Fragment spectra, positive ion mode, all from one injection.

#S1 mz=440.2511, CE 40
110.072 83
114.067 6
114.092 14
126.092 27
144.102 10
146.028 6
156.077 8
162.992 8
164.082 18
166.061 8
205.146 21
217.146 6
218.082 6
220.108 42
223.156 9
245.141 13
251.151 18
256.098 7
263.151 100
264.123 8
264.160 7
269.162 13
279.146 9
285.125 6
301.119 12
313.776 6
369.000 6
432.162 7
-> Tentative composition C20H34N5O6+. Confidence 0.54.

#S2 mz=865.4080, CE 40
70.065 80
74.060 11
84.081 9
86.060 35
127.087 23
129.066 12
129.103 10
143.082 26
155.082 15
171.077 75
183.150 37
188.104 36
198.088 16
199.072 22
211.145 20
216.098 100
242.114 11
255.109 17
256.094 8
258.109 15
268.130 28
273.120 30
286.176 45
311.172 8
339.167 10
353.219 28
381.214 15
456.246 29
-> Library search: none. No formula scored well. Low-mass fragments fit 171.077 C7H11N2O3+, 143.082 C6H11N2O2+, 127.087 C6H11N2O+, 86.060 C4H8NO+, 70.065 C4H8N+. Possible markers: 70.065 (proline immonium).

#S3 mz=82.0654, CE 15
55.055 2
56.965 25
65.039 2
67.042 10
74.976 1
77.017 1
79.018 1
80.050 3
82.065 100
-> Ion C5H8N+, likely [M+H]+ of C5H7N; structure open.

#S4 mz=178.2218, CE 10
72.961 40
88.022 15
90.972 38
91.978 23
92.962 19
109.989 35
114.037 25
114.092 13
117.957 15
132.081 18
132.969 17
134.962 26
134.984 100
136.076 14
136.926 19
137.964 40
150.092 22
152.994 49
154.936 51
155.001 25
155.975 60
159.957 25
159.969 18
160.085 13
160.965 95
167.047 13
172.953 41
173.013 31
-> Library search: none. No formula scored well.

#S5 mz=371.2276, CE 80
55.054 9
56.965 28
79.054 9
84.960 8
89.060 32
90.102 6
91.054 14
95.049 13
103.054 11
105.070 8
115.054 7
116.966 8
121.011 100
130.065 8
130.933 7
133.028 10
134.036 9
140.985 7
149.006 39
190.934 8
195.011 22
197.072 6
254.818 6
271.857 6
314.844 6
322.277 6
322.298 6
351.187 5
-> Composition C16H35O9+; not identified further. This scan alone may not settle the call. Much of the strong signal is not assigned to this ion.

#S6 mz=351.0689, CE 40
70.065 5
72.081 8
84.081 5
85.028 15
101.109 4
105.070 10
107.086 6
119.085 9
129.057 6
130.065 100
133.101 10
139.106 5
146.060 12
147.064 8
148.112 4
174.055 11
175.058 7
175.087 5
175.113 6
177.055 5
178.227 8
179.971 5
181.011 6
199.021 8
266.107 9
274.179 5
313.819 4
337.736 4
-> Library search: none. No formula scored well. Low-mass fragments fit 146.060 C9H8NO+, 133.101 C10H13+, 130.065 C9H8N+, 105.070 C8H9+, 85.028 C4H5O2+. Possible markers: 130.065 (indole methylene).

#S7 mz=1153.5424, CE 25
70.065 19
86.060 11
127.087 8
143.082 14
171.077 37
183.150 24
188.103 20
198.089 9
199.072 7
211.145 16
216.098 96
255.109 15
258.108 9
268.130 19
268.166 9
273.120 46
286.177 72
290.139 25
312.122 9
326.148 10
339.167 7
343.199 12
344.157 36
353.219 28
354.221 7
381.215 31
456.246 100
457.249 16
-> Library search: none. No formula scored well. Low-mass fragments fit 171.077 C7H11N2O3+, 143.082 C6H11N2O2+, 127.087 C6H11N2O+, 86.060 C4H8NO+, 70.065 C4H8N+. Possible markers: 70.065 (proline immonium).

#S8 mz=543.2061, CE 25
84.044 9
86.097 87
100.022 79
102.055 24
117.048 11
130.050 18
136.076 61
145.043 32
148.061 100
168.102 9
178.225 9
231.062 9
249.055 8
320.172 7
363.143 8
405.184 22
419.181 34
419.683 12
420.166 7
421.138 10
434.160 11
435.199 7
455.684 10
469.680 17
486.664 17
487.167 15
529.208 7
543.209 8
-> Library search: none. No formula scored well. Low-mass fragments fit 148.061 C5H10NO4+, 136.076 C8H10NO+, 130.050 C5H8NO3+, 102.055 C4H8NO2+, 86.097 C5H12N+. Possible markers: 136.076 (tyrosine immonium), 86.097 (leucine or isoleucine immonium).

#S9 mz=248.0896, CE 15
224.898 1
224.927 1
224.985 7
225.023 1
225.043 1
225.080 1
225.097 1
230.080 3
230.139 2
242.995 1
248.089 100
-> Tentative composition C11H15NNaO4+. This scan alone may not settle the call.

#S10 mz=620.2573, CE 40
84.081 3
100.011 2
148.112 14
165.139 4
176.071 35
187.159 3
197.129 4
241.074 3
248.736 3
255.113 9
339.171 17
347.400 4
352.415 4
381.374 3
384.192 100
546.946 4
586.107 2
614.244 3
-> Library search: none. No formula scored well. Low-mass fragments fit 148.112 C10H14N+.

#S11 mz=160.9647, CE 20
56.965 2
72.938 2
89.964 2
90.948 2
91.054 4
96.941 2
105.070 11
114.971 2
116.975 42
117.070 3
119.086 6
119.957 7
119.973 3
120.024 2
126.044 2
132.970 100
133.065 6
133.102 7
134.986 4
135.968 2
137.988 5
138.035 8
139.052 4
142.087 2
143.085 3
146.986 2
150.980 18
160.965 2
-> Likely inorganic or metal-containing ion. Confidence 0.80.

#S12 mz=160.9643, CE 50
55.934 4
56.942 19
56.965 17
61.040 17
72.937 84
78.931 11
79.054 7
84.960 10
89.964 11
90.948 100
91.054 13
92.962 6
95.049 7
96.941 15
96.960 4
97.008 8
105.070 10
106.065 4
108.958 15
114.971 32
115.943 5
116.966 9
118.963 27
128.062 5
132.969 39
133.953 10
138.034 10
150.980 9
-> Likely inorganic or metal-containing ion. Confidence 0.80.

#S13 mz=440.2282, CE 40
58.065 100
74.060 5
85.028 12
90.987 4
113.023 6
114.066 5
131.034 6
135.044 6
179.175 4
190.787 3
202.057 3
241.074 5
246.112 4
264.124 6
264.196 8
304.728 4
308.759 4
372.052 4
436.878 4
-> Ion C22H34NO8+, likely [M+H]+ of C22H33NO8; structure open. Confidence 0.82.
Ranked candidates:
- 0.51 CN(C)CC(c1ccc(OC2OC(C(=O)O)C(O)C(O)C2O)cc1)C1(O)CCCCC1 as [M+H]+
- 0.05 COc1cccc(C2(O)CCCCC2C[N+](C)(C)C2OC(C(=O)O)C(O)C(O)C2O)c1 as [M]+
- 0.44 not listed

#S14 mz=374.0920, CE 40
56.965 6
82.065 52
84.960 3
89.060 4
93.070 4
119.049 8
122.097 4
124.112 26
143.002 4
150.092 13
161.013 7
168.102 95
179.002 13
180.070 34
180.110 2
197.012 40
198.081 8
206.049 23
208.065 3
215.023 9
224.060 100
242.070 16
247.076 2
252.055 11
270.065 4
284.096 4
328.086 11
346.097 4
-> Tentative composition C15H20NO8S+. Confidence 0.53.

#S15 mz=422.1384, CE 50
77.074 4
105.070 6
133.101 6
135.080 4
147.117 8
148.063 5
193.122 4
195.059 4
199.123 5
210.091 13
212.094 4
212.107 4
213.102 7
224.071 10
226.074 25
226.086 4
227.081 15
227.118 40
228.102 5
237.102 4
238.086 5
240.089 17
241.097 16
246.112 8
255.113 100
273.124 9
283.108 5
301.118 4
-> Ion C19H24N3O6S+, likely [M+H]+ of C19H23N3O6S; structure open. Confidence 0.81.

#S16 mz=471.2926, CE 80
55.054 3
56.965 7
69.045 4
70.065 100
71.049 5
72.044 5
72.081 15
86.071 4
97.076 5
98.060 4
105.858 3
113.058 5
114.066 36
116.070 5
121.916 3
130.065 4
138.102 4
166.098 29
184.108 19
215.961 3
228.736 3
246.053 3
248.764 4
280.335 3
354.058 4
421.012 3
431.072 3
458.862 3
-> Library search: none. No formula scored well. Low-mass fragments fit 166.098 C8H12N3O+, 114.066 C4H8N3O+, 97.076 C5H9N2+, 72.081 C4H10N+, 70.065 C4H8N+. Possible markers: 70.065 (proline immonium).

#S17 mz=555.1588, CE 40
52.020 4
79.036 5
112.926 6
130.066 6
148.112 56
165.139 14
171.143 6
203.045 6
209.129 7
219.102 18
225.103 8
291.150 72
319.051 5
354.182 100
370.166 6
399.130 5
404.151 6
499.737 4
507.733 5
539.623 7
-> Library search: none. Candidate ion formulas, none certain: C25H28N2NaO11+, score 0.16. Low-mass fragments fit 165.139 C10H17N2+, 148.112 C10H14N+, 130.066 C9H8N+.

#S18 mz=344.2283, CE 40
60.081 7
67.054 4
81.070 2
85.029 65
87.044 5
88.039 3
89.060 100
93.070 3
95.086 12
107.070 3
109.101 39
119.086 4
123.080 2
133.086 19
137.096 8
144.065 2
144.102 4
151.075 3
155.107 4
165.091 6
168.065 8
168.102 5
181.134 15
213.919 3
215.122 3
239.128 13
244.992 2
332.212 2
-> [M+NH4]+ of C14H30O8; best candidate, uncertain: heptaethylene glycol, OCCOCCOCCOCCOCCOCCOCCO. Confidence 0.59.
Ranked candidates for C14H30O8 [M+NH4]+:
- 0.59 heptaethylene glycol, OCCOCCOCCOCCOCCOCCOCCO
- 0.41 not listed

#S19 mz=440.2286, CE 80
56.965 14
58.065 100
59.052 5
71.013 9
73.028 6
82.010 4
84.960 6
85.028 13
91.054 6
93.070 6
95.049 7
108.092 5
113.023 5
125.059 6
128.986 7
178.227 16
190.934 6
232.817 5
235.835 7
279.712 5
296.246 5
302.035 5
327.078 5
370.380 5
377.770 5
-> Ion C22H34NO8+, likely [M+H]+ of C22H33NO8; structure open. Likely class: Organooxygen compounds. Confidence 0.87.
Ranked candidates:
- 0.38 CN(C)CC(c1ccc(OC2OC(C(=O)O)C(O)C(O)C2O)cc1)C1(O)CCCCC1 as [M+H]+
- 0.06 COc1cccc(C2(O)CCCCC2C[N+](C)(C)C2OC(C(=O)O)C(O)C(O)C2O)c1 as [M]+
- 0.56 not listed

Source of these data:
Organism listed for the study: Homo sapiens
Project: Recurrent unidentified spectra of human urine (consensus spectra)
